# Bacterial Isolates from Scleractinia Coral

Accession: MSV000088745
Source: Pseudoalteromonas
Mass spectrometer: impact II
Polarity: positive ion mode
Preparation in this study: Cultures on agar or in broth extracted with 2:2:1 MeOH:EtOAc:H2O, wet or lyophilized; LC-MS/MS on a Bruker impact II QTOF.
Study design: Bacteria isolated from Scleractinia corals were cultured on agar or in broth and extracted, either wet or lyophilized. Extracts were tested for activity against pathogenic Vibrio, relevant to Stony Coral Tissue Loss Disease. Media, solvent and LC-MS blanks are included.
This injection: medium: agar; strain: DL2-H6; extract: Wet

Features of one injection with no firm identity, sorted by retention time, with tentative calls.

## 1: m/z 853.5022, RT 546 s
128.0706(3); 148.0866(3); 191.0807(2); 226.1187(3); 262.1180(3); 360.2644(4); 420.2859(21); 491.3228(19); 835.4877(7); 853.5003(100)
Losses from the precursor: H2O to 835.4877. Low-mass fragments fit 148.0866 C8H10N3+.

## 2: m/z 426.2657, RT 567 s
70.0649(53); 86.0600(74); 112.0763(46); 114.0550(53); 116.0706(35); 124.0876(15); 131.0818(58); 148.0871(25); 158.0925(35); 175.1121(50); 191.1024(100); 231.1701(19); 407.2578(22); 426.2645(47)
Low-mass fragments fit 116.0706 C5H10NO2+, 114.0550 C5H8NO2+, 112.0763 C6H10NO+, 86.0600 C4H8NO+, 70.0649 C4H8N+. Often a marker: 70.0649 (proline immonium); isomers are possible.

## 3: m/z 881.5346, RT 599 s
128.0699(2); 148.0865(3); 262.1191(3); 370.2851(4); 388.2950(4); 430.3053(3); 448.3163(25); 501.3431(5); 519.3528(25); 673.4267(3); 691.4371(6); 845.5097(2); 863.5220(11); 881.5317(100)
Losses from the precursor: H2O to 863.5220. Low-mass fragments fit 148.0865 C8H10N3+.

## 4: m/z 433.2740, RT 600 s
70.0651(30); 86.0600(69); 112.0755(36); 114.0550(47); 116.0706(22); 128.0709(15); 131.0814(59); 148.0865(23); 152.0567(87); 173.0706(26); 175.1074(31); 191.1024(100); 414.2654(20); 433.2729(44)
Low-mass fragments fit 148.0865 C8H10N3+, 131.0814 C5H11N2O2+, 128.0709 C6H10NO2+, 116.0706 C5H10NO2+, 114.0550 C5H8NO2+, 86.0600 C4H8NO+, 70.0651 C4H8N+. Often a marker: 70.0651 (proline immonium); isomers are possible.

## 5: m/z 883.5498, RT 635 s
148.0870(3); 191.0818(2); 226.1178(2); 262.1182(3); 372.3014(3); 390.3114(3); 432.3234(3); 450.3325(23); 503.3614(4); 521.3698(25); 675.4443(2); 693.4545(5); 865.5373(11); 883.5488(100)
Losses from the precursor: H2O to 865.5373.

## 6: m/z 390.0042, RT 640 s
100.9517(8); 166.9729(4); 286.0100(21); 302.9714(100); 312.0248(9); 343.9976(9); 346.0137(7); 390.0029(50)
Candidate ion formulas, none certain: C15H13KNO7S+, score 0.19.

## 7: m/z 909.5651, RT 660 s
148.0869(2) C8H10N3+; 226.1188(2) C10H16N3O3+; 262.1183(2) C13H16N3O3+; 398.3174(2) C25H40N3O+; 416.3268(2) C25H42N3O2+; 458.3394(2); 476.3488(20); 529.3752(3); 547.3856(19); 624.2990(2); 701.4579(2); 719.4706(5); 891.5555(11) C44H75N8O11+ (H2O lost); 909.5643(100) precursor
Likely formula C44H76N8O12 ([M+H]+, ion C44H77N8O12+).
Possible structures for C44H76N8O12 [M+H]+ (probability): CCCCCCCC=CCCCCCCCC(=O)NC(Cc1cnc[nH]1)C(O)CC(O)CC(=O)NC(C)C(=O)NC(CCCN(O)C(C)=O)C(=O)NC(CCCN(O)C(C)=O)C(=O)O (in silico), p=0.11 | other, p=0.89

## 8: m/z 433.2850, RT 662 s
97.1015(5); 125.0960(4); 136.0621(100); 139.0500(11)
Candidate ion formulas, none certain: C28H37N2O2+, score 0.63. Top candidate: [M+H]+ of C28H36N2O2. If C28H37N2O2+: fragments: 139.0500 C6H7N2O2+, 125.0960 C8H13O+, 97.1015 C7H13+.

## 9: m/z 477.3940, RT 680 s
67.0542(3) C5H7+; 81.0699(13) C6H9+; 95.0854(11) C7H11+; 97.1009(4) C7H13+; 107.0853(7) C8H11+; 121.1011(9) C9H13+; 131.0854(4) C10H11+; 135.1170(7) C10H15+; 145.1018(3) C11H13+; 149.0966(4) C10H13O+; 159.1182(2); 163.1123(2) C11H15O+; 265.2169(2) C17H29O2+; 477.3932(100) precursor
Likely formula C30H52O4 ([M+H]+, ion C30H53O4+).

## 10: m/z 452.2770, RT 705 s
282.2794(100) C18H36NO+; 311.2584(33) C19H35O3+; 452.2791(14) precursor
Probably LPE 16:1, C21H42NO7P, as [M+H]+.

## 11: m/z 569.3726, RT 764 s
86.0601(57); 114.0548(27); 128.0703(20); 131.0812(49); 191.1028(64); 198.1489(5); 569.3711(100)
Low-mass fragments fit 131.0812 C5H11N2O2+, 114.0548 C5H8NO2+, 86.0601 C4H8NO+.

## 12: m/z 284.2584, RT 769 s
81.0697(16) C6H9+; 83.0854(13) C6H11+; 93.0694(17) C7H9+; 97.1009(5) C7H13+; 109.1009(9) C8H13+; 121.1010(11) C9H13+; 135.1163(7) C10H15+; 205.1945(5) C15H25+ (C2H9NO2 lost); 265.2162(13); 284.2579(100) precursor
Best ion formula, uncertain: C17H34NO2+.

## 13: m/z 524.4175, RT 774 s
86.0963(74) C5H12N+; 112.0868(5) C5H10N3+; 116.0704(11) C5H10NO2+; 175.1186(39) C6H15N4O2+; 257.2672(5); 524.4156(100) precursor
Best ion formula, uncertain: C28H54N5O4+.
Possible structures for C28H53N5O4 [M+H]+ (probability): CCCCCCC=CCCCCCCCC(=O)NC(C(=O)NC(CCCNC(=N)N)C(=O)O)C(C)CC (in silico), p=0.10 | other, p=0.90

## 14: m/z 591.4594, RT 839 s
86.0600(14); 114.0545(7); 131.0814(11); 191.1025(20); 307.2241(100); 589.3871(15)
Low-mass fragments fit 131.0814 C5H11N2O2+, 114.0545 C5H8NO2+, 86.0600 C4H8NO+.

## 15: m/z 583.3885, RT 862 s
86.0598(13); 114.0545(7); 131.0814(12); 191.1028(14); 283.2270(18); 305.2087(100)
Low-mass fragments fit 131.0814 C5H11N2O2+, 114.0545 C5H8NO2+, 86.0598 C4H8NO+.

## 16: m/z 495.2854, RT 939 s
107.0490(21) C7H7O+; 109.1009(11) C8H13+; 123.0439(5) C7H7O2+; 139.0864(12) C7H11N2O+; 145.0648(9) C10H9O+; 166.0503(21) C8H8NO3+; 229.1581(9) C16H21O+; 251.1800(5) C19H23+; 477.2747(35) C29H37N2O4+ (H2O lost); 495.2849(100) precursor
Likely formula C29H38N2O5 ([M+H]+, ion C29H39N2O5+).

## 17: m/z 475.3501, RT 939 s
79.0539(15) C6H7+; 93.0695(4) C7H9+; 107.0496(13) C7H7O+; 112.0370(8) C3H7NNaO2+; 121.1009(9) C9H13+; 123.0444(4) C7H7O2+; 133.0647(5) C9H9O+; 140.0696(4) C7H10NO2+; 165.0663(8); 173.0961(9) C12H13O+; 183.0775(8); 475.3498(100) precursor
Likely formula C26H48N2O4 ([M+Na]+, ion C26H48N2NaO4+).

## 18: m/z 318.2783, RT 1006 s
81.0697(21) C6H9+; 95.0852(21) C7H11+; 109.0648(100) C7H9O+; 121.0645(10) C8H9O+; 123.0798(11) C8H11O+; 165.1280(19) C11H17O+; 318.2791(38) precursor
Best ion formula, uncertain: C21H36NO+.

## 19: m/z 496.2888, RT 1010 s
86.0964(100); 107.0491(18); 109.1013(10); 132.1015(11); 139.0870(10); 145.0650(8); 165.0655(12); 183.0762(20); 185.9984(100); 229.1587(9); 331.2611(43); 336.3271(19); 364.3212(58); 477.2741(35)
Low-mass fragments fit 139.0870 C7H11N2O+, 109.1013 C8H13+, 86.0964 C5H12N+. Often a marker: 86.0964 (leucine or isoleucine immonium); isomers are possible.

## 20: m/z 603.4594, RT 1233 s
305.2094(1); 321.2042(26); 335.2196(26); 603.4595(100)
Best ion formula, uncertain: C35H64NaO6+.

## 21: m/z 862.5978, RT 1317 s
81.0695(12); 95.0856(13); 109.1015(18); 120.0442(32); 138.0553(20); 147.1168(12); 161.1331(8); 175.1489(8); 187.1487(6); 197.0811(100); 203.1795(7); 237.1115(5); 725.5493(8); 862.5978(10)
Low-mass fragments fit 161.1331 C12H17+, 147.1168 C11H15+, 138.0553 C7H8NO2+, 109.1015 C8H13+, 95.0856 C7H11+, 81.0695 C6H9+.
